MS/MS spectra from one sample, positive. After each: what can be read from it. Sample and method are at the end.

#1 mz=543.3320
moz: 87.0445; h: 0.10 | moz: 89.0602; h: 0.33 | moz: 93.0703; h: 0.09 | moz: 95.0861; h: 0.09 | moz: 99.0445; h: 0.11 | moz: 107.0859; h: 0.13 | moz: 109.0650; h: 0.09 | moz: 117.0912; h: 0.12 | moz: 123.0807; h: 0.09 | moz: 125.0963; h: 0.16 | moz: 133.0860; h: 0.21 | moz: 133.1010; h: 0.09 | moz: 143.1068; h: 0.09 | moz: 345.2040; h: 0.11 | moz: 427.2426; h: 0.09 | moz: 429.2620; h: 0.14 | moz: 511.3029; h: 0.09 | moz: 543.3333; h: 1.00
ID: Best ion formula, uncertain: C30H48NaO7+. Another ion of the same compound would help confirm this. It comes off at 250 s.
Peak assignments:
- 543.3333: C30H48NaO7+ precursor
- 511.3029: C29H44NaO6+ (CH4O lost)
- 345.2040: C19H30NaO4+
- 143.1068: C8H15O2+
- 123.0807: C8H11O+
- 117.0912: C6H13O2+
- 109.0650: C7H9O+
- 107.0859: C8H11+
- 99.0445: C5H7O2+
- 95.0861: C7H11+
- 93.0703: C7H9+
- 87.0445: C4H7O2+

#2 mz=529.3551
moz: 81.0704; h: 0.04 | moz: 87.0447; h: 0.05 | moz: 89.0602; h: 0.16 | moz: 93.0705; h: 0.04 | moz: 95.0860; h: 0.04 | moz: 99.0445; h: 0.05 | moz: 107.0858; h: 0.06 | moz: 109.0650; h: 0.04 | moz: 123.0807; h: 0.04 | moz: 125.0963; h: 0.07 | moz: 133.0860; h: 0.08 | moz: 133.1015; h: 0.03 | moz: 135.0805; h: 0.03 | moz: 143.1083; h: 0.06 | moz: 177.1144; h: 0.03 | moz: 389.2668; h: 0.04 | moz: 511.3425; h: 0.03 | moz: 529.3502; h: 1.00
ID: Small ions: 109.0650 C7H9O+, 107.0858 C8H11+, 99.0445 C5H7O2+, 95.0860 C7H11+, 93.0705 C7H9+, 89.0602 C4H9O2+, 87.0447 C4H7O2+, 81.0704 C6H9+. Commonly read as 89.0602 (polyethylene glycol unit), though other structures fit. No confident formula. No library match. It comes off at 247 s.

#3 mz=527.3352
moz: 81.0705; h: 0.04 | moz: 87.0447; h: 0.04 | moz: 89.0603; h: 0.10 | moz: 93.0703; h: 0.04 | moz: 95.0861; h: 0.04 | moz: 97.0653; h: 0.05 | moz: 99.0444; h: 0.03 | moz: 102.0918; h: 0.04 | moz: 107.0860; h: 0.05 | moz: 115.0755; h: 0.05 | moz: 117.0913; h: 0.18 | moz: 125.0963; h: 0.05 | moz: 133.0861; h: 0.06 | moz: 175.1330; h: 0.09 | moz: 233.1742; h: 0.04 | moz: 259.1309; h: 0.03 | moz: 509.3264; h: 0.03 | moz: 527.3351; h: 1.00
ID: Best ion formula, uncertain: C30H48NaO6+. It comes off at 241 s.
Peak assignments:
- 527.3351: C30H48NaO6+ precursor
- 509.3264: C30H46NaO5+ (H2O lost)
- 259.1309: C14H20NaO3+
- 233.1742: C12H25O4+
- 175.1330: C9H19O3+
- 117.0913: C6H13O2+
- 115.0755: C6H11O2+
- 107.0860: C8H11+
- 99.0444: C5H7O2+
- 97.0653: C6H9O+
- 95.0861: C7H11+
- 93.0703: C7H9+
- 87.0447: C4H7O2+
- 81.0705: C6H9+
Candidates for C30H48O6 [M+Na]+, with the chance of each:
- C=C1CCC2OC(C)(C)C(=O)CCC2(C)C1CCC1(O)C(C)CCC2OC(C)(C)C(=O)C(O)CC21C 0.15
- none of these 0.85

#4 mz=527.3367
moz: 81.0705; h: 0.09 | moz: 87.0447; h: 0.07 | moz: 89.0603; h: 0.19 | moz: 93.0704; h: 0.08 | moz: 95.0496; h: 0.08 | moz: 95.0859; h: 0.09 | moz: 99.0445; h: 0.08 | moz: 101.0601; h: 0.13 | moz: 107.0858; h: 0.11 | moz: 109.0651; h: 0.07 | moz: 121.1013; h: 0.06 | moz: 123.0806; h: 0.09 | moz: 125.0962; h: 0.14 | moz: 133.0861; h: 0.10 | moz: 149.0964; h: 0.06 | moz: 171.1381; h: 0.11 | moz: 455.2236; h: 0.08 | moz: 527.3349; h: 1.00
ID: C30H48NaO6+; most likely C30H48O6 as [M+Na]+. No structure assigned. This scan alone may not settle the call. It comes off at 260 s.
Peak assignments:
- 527.3349: C30H48NaO6+ precursor
- 171.1381: C10H19O2+
- 149.0964: C10H13O+
- 123.0806: C8H11O+
- 121.1013: C9H13+
- 109.0651: C7H9O+
- 107.0858: C8H11+
- 101.0601: C5H9O2+
- 99.0445: C5H7O2+
- 95.0859: C7H11+
- 95.0496: C6H7O+
- 93.0704: C7H9+
- 87.0447: C4H7O2+
- 81.0705: C6H9+

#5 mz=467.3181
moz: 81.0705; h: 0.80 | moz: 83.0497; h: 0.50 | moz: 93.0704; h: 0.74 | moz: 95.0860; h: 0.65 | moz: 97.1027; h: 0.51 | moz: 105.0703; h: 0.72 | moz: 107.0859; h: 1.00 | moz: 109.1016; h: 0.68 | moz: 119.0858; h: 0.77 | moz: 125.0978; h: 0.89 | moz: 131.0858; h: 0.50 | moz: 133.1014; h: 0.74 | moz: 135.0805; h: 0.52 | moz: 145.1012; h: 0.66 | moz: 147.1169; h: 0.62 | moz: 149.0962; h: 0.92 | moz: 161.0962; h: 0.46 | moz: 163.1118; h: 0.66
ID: Small ions: 147.1169 C11H15+, 145.1012 C11H13+, 131.0858 C10H11+, 119.0858 C9H11+, 109.1016 C8H13+, 107.0859 C8H11+, 105.0703 C8H9+, 95.0860 C7H11+, 93.0704 C7H9+, 83.0497 C5H7O+, 81.0705 C6H9+. No confident formula. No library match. It comes off at 254 s.

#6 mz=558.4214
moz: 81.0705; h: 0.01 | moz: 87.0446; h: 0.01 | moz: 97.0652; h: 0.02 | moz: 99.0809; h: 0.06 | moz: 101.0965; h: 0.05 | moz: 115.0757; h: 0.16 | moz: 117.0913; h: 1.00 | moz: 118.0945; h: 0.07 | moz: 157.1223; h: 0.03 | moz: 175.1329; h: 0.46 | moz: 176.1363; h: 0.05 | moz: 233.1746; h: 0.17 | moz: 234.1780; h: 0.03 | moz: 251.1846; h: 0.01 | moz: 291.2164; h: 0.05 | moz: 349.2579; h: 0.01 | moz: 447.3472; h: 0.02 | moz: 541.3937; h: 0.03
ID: [M+NH4]+ of C27H56O10; best candidate, uncertain: PPG (9), CC(O)COC(C)COC(C)COC(C)COC(C)COC(C)COC(C)COC(C)COC(C)CO. Class: Organooxygen compounds. It comes off at 254 s.
Peak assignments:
- 291.2164: C15H31O5+
- 233.1746: C12H25O4+
- 175.1329: C9H19O3+
- 117.0913: C6H13O2+
- 115.0757: C6H11O2+
- 101.0965: C6H13O+
- 99.0809: C6H11O+
Candidates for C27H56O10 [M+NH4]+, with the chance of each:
- PPG (9), CC(O)COC(C)COC(C)COC(C)COC(C)COC(C)COC(C)COC(C)COC(C)CO 0.67
- none of these 0.33

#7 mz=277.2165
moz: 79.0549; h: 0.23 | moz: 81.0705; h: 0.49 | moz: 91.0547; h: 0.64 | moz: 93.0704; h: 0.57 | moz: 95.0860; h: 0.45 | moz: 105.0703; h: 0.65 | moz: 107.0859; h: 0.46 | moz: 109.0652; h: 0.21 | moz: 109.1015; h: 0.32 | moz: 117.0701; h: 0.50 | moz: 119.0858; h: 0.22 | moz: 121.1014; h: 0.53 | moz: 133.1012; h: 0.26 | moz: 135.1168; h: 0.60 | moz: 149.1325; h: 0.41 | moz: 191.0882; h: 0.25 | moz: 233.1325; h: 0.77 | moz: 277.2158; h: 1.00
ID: Small ions: 149.1325 C11H17+, 135.1168 C10H15+, 121.1014 C9H13+, 119.0858 C9H11+, 117.0701 C9H9+, 109.1015 C8H13+, 109.0652 C7H9O+, 107.0859 C8H11+, 105.0703 C8H9+, 95.0860 C7H11+, 93.0704 C7H9+, 91.0547 C7H7+, 81.0705 C6H9+, 79.0549 C6H7+. Commonly read as 91.0547 (benzyl or tropylium), though other structures fit. No confident formula. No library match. It comes off at 247 s.

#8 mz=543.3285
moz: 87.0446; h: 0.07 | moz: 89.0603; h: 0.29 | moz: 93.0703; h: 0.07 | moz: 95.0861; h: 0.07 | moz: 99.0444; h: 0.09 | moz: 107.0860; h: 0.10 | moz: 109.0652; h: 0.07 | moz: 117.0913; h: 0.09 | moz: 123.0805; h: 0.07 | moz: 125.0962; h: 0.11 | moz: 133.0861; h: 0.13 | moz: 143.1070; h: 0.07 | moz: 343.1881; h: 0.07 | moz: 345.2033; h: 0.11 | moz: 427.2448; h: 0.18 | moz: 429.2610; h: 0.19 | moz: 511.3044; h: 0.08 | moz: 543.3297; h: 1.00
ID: Best ion formula, uncertain: C30H48NaO7+. Another ion of the same compound would help confirm this. It comes off at 244 s.
Peak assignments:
- 543.3297: C30H48NaO7+ precursor
- 511.3044: C29H44NaO6+ (CH4O lost)
- 429.2610: C24H38NaO5+
- 427.2448: C24H36NaO5+
- 345.2033: C19H30NaO4+
- 343.1881: C19H28NaO4+
- 143.1070: C8H15O2+
- 123.0805: C8H11O+
- 117.0913: C6H13O2+
- 109.0652: C7H9O+
- 107.0860: C8H11+
- 99.0444: C5H7O2+
- 95.0861: C7H11+
- 93.0703: C7H9+
- 87.0446: C4H7O2+

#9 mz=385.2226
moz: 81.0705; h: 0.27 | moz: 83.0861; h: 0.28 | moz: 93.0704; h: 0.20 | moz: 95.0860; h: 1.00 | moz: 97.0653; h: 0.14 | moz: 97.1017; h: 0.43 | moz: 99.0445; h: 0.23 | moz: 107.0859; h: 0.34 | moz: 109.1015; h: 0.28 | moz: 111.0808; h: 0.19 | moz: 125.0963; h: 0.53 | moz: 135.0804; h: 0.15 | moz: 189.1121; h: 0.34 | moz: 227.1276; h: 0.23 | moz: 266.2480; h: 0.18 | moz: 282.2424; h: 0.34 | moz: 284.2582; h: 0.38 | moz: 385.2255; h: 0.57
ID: Tentative formulas, best first: C20H33O7+ (85% of fragment height). If C20H33O7+: peaks explained: 227.1276 C12H19O4+, 189.1121 C9H17O4+, 135.0804 C9H11O+, 111.0808 C7H11O+, 109.1015 C8H13+, 107.0859 C8H11+, 99.0445 C5H7O2+, 97.1017 C7H13+, 97.0653 C6H9O+, 95.0860 C7H11+, 93.0704 C7H9+, 83.0861 C6H11+, 81.0705 C6H9+. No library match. It comes off at 242 s.

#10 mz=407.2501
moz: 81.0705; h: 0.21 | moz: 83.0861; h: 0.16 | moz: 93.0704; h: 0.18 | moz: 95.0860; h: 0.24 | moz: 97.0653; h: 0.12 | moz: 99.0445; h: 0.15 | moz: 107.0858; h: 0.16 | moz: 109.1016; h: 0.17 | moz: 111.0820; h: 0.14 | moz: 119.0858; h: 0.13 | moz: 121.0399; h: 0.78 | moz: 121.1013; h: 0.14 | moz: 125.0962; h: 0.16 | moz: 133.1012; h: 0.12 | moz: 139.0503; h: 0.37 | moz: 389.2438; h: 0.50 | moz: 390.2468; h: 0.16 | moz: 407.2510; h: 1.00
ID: Small ions: 139.0503 C6H7N2O2+, 121.1013 C9H13+, 119.0858 C9H11+, 109.1016 C8H13+, 107.0858 C8H11+, 99.0445 C5H7O2+, 97.0653 C6H9O+, 95.0860 C7H11+, 93.0704 C7H9+, 83.0861 C6H11+, 81.0705 C6H9+. No confident formula. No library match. It comes off at 261 s.

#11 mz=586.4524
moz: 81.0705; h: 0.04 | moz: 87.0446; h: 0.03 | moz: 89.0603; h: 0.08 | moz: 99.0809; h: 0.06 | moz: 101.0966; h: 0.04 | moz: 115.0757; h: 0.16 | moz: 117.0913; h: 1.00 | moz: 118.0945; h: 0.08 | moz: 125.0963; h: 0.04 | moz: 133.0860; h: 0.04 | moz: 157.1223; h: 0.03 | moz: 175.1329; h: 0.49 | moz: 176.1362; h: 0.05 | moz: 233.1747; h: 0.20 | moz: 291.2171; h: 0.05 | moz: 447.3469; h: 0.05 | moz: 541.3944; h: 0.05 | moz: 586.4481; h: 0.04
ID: C29H64NO10+; most likely C29H60O10 as [M+NH4]+. No structure assigned. Class: Organooxygen compounds. This scan alone may not settle the call. It comes off at 254 s.
Peak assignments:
- 586.4481: C29H64NO10+ precursor
- 541.3944: C27H57O10+ (C2H7N lost)
- 291.2171: C15H31O5+
- 233.1747: C12H25O4+
- 175.1329: C9H19O3+
- 117.0913: C6H13O2+
- 115.0757: C6H11O2+
- 99.0809: C6H11O+
- 89.0603: C4H9O2+
- 81.0705: C6H9+

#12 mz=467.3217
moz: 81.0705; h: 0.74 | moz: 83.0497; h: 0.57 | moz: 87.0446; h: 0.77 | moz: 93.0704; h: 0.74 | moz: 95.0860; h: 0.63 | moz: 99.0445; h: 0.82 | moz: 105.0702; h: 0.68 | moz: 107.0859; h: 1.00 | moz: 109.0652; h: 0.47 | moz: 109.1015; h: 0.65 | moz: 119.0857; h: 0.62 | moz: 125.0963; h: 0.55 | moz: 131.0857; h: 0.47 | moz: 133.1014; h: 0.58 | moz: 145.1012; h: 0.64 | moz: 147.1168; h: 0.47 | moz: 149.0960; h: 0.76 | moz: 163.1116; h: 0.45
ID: Tentative formulas, best first: C23H47O9+ (100% of fragment height). Top candidate: [M+H]+ of C23H46O9. If C23H47O9+: fragments: 163.1116 C11H15O+, 149.0960 C10H13O+, 147.1168 C11H15+, 145.1012 C11H13+, 131.0857 C10H11+, 119.0857 C9H11+, 109.1015 C8H13+, 109.0652 C7H9O+, 107.0859 C8H11+, 105.0702 C8H9+, 99.0445 C5H7O2+, 95.0860 C7H11+, 93.0704 C7H9+, 87.0446 C4H7O2+, 83.0497 C5H7O+, 81.0705 C6H9+. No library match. It comes off at 248 s.

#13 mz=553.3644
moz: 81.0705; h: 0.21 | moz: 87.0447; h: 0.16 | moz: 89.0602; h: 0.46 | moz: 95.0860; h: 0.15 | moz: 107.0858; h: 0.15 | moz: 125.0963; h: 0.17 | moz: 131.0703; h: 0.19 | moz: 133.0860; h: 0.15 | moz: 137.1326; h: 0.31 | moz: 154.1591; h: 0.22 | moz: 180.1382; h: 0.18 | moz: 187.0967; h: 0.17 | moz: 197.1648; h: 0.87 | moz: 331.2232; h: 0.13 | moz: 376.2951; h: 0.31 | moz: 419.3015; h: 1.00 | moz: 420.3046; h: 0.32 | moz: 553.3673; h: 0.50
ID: Small ions: 154.1591 C10H20N+, 137.1326 C10H17+, 107.0858 C8H11+, 95.0860 C7H11+, 89.0602 C4H9O2+, 87.0447 C4H7O2+, 81.0705 C6H9+. Commonly read as 89.0602 (polyethylene glycol unit), though other structures fit. No confident formula. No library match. It comes off at 260 s.

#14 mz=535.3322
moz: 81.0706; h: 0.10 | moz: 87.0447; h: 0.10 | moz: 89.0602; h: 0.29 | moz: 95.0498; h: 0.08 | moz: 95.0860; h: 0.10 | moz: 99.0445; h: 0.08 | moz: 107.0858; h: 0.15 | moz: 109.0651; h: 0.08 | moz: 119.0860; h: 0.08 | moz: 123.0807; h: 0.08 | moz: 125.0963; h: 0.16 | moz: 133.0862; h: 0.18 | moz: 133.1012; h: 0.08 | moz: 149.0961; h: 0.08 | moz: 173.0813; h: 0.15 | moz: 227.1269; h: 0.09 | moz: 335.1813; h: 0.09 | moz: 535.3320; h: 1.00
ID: Small ions: 123.0807 C8H11O+, 119.0860 C9H11+, 109.0651 C7H9O+, 107.0858 C8H11+, 99.0445 C5H7O2+, 95.0860 C7H11+, 95.0498 C6H7O+, 89.0602 C4H9O2+, 87.0447 C4H7O2+, 81.0706 C6H9+. Commonly read as 89.0602 (polyethylene glycol unit), though other structures fit. No confident formula. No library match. It comes off at 245 s.

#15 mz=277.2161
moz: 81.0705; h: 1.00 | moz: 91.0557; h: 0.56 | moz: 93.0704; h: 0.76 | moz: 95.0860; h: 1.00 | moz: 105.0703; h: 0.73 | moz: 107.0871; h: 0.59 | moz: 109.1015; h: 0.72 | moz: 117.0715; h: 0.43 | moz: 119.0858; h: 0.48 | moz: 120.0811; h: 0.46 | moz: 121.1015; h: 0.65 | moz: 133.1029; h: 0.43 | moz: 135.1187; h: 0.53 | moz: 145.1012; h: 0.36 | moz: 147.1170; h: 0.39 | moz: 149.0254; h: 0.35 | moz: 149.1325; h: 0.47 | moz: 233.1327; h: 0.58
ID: Small ions: 149.1325 C11H17+, 147.1170 C11H15+, 145.1012 C11H13+, 121.1015 C9H13+, 119.0858 C9H11+, 109.1015 C8H13+, 105.0703 C8H9+, 95.0860 C7H11+, 93.0704 C7H9+, 81.0705 C6H9+. Tentative formulas, best first: C18H29O2+ (62% of fragment height). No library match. It comes off at 265 s.

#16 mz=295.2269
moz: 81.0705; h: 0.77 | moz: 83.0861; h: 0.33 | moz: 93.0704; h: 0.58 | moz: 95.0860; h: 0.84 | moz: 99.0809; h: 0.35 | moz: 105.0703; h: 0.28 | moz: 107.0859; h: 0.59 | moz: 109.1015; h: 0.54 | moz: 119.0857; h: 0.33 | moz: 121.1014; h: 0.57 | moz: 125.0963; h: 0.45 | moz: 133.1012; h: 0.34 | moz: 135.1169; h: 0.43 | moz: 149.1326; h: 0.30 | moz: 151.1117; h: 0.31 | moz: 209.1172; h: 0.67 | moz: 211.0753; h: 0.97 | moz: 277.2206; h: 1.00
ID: C18H31O3+; most likely C18H30O3 as [M+H]+. No structure assigned. It comes off at 263 s.
Peak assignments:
- 209.1172: C12H17O3+ (C6H14 lost)
- 151.1117: C10H15O+
- 149.1326: C11H17+
- 135.1169: C10H15+
- 121.1014: C9H13+
- 119.0857: C9H11+
- 109.1015: C8H13+
- 107.0859: C8H11+
- 105.0703: C8H9+
- 99.0809: C6H11O+
- 95.0860: C7H11+
- 93.0704: C7H9+
- 83.0861: C6H11+
- 81.0705: C6H9+

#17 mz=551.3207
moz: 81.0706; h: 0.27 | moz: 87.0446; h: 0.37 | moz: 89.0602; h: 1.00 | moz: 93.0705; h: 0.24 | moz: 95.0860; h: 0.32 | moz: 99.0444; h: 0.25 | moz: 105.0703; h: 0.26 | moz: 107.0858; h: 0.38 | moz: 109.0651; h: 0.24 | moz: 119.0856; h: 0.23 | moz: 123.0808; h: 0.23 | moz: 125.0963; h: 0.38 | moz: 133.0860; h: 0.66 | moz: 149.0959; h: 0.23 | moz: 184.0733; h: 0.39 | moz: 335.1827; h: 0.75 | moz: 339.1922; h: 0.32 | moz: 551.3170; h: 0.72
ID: Small ions: 123.0808 C8H11O+, 119.0856 C9H11+, 109.0651 C7H9O+, 107.0858 C8H11+, 105.0703 C8H9+, 99.0444 C5H7O2+, 95.0860 C7H11+, 93.0705 C7H9+, 89.0602 C4H9O2+, 87.0446 C4H7O2+, 81.0706 C6H9+. Commonly read as 89.0602 (polyethylene glycol unit), though other structures fit. No confident formula. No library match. It comes off at 252 s.

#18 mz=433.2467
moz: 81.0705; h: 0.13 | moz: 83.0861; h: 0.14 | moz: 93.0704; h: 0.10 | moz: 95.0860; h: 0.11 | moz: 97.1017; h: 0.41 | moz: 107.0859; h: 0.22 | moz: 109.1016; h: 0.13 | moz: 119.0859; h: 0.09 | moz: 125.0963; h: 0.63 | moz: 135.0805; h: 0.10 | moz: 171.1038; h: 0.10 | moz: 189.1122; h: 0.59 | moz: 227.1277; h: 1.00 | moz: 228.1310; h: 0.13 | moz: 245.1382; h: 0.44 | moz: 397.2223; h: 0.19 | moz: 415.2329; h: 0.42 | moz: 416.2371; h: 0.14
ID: Small ions: 119.0859 C9H11+, 109.1016 C8H13+, 107.0859 C8H11+, 97.1017 C7H13+, 95.0860 C7H11+, 93.0704 C7H9+, 83.0861 C6H11+, 81.0705 C6H9+. No confident formula. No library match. It comes off at 246 s.

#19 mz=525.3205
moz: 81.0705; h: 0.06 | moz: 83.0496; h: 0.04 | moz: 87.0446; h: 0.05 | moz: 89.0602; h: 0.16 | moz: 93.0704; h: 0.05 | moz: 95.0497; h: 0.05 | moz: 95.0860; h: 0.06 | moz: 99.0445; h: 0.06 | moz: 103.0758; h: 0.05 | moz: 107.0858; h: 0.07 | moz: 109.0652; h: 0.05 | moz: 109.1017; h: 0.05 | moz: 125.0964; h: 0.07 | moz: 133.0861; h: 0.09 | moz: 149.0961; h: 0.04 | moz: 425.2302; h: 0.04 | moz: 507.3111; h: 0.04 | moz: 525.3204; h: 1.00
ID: Neutral losses: H2O to 507.3111. Small ions: 109.1017 C8H13+, 109.0652 C7H9O+, 107.0858 C8H11+, 103.0758 C5H11O2+, 99.0445 C5H7O2+, 95.0860 C7H11+, 95.0497 C6H7O+, 93.0704 C7H9+, 89.0602 C4H9O2+, 87.0446 C4H7O2+, 83.0496 C5H7O+, 81.0705 C6H9+. Commonly read as 89.0602 (polyethylene glycol unit), though other structures fit. Tentative formulas, best first: C25H50O9P+ (100% of fragment height); C24H49N2O8S+ (100% of fragment height). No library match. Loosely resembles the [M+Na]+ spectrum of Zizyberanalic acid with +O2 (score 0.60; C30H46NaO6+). It comes off at 248 s.

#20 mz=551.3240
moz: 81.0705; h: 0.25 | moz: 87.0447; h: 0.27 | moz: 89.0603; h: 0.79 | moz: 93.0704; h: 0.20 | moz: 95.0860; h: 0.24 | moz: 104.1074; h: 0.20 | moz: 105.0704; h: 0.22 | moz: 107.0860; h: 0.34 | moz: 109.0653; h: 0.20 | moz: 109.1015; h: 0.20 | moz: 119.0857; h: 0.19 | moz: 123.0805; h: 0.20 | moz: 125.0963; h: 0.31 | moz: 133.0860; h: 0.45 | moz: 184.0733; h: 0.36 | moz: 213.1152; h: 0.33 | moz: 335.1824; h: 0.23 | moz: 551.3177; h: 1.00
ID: Small ions: 119.0857 C9H11+, 109.1015 C8H13+, 109.0653 C7H9O+, 107.0860 C8H11+, 105.0704 C8H9+, 104.1074 C5H14NO+, 95.0860 C7H11+, 93.0704 C7H9+, 89.0603 C4H9O2+, 87.0447 C4H7O2+, 81.0705 C6H9+. Commonly read as 104.1074 (choline), 89.0603 (polyethylene glycol unit), though other structures fit. No confident formula. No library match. It comes off at 243 s.

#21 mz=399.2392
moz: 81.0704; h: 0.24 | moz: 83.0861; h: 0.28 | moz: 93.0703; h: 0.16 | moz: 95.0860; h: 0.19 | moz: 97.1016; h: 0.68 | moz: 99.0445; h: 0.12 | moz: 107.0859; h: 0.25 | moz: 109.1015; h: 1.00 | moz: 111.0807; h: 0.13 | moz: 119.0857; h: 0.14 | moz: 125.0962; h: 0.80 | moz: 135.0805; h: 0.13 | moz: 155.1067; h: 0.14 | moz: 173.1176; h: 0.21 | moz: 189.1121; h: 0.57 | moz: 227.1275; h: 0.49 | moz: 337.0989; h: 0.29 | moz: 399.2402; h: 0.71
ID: C21H35O7+; most likely C21H34O7 as [M+H]+. No structure assigned. It comes off at 262 s.
Peak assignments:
- 399.2402: C21H35O7+ precursor
- 227.1275: C12H19O4+
- 189.1121: C9H17O4+
- 173.1176: C9H17O3+
- 155.1067: C9H15O2+
- 135.0805: C9H11O+
- 119.0857: C9H11+
- 111.0807: C7H11O+
- 109.1015: C8H13+
- 107.0859: C8H11+
- 99.0445: C5H7O2+
- 97.1016: C7H13+
- 95.0860: C7H11+
- 93.0703: C7H9+
- 83.0861: C6H11+
- 81.0704: C6H9+

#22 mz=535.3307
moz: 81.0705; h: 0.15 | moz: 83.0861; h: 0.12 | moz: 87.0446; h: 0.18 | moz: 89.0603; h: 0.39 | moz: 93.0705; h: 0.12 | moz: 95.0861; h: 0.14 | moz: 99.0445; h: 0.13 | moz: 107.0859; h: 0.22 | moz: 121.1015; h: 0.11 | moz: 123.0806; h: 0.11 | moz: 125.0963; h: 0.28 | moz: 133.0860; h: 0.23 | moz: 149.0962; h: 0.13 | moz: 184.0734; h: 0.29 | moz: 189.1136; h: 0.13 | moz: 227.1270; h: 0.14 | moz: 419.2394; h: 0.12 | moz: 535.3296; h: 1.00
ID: Small ions: 121.1015 C9H13+, 107.0859 C8H11+, 99.0445 C5H7O2+, 95.0861 C7H11+, 93.0705 C7H9+, 89.0603 C4H9O2+, 87.0446 C4H7O2+, 83.0861 C6H11+, 81.0705 C6H9+. Commonly read as 89.0603 (polyethylene glycol unit), though other structures fit. No confident formula. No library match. It comes off at 252 s.

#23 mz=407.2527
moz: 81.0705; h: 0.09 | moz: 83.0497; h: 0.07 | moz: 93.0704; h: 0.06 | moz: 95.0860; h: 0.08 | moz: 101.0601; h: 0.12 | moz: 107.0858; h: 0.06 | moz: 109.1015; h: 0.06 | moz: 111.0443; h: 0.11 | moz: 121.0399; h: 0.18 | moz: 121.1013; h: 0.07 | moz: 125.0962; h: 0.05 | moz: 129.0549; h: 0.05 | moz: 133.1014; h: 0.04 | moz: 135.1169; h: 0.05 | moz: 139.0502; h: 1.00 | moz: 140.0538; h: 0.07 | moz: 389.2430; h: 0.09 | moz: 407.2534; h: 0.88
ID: Tentative formulas, best first: C22H35N2O5+ (95% of fragment height). Top candidate: [M+H]+ of C22H34N2O5. If C22H35N2O5+: peaks explained: 389.2430 C22H33N2O4+, 139.0502 C6H7N2O2+, 135.1169 C10H15+, 129.0549 C6H9O3+, 121.1013 C9H13+, 121.0399 C6H5N2O+, 111.0443 C6H7O2+, 109.1015 C8H13+, 107.0858 C8H11+, 101.0601 C5H9O2+, 95.0860 C7H11+, 93.0704 C7H9+, 83.0497 C5H7O+, 81.0705 C6H9+. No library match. It comes off at 253 s.

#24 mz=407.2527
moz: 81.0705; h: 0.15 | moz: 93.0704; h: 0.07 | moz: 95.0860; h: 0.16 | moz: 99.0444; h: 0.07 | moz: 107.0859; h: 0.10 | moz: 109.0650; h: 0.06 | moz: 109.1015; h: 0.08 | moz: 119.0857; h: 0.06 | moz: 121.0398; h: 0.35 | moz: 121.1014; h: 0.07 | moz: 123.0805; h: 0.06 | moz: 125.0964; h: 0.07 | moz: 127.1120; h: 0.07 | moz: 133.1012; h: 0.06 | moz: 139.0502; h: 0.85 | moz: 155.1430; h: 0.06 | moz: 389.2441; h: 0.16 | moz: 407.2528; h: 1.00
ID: C22H35N2O5+; most likely C22H34N2O5 as [M+H]+. No structure assigned. This scan alone may not settle the call. It comes off at 267 s.
Peak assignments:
- 407.2528: C22H35N2O5+ precursor
- 389.2441: C22H33N2O4+ (H2O lost)
- 155.1430: C10H19O+
- 139.0502: C6H7N2O2+
- 127.1120: C8H15O+
- 123.0805: C8H11O+
- 121.1014: C9H13+
- 121.0398: C6H5N2O+
- 119.0857: C9H11+
- 109.1015: C8H13+
- 109.0650: C7H9O+
- 107.0859: C8H11+
- 99.0444: C5H7O2+
- 95.0860: C7H11+
- 93.0704: C7H9+
- 81.0705: C6H9+
Candidates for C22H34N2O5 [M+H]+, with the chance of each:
- O=C(O)CCCCCCCCCCCCCCC(=O)Nc1ncccc1C(=O)O (in silico) 0.11
- none of these 0.89

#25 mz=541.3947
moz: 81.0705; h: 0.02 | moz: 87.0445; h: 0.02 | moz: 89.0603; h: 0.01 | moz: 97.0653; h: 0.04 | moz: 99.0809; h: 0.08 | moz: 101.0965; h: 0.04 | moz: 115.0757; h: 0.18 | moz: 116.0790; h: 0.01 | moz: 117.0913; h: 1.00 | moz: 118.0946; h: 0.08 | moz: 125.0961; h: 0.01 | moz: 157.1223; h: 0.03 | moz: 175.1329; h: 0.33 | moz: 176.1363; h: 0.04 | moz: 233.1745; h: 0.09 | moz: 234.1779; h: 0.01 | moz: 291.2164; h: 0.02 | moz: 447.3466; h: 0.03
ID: [M+H]+ of C27H56O10; best candidate, uncertain: PPG (9), CC(O)COC(C)COC(C)COC(C)COC(C)COC(C)COC(C)COC(C)COC(C)CO. Class: Organooxygen compounds. It comes off at 253 s.
Peak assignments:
- 233.1745: C12H25O4+
- 175.1329: C9H19O3+
- 117.0913: C6H13O2+
- 115.0757: C6H11O2+
- 101.0965: C6H13O+
- 99.0809: C6H11O+
- 97.0653: C6H9O+
Candidates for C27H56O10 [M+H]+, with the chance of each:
- PPG (9), CC(O)COC(C)COC(C)COC(C)COC(C)COC(C)COC(C)COC(C)COC(C)CO 0.67
- none of these 0.33

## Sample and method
Source given for the study: environmental samples
Acquired on: Q Exactive
Study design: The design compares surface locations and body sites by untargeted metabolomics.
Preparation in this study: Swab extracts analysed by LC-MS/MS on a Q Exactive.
Area: driver
Material: car surface swab
Data set: MS Human habitat Group 3
Keywords: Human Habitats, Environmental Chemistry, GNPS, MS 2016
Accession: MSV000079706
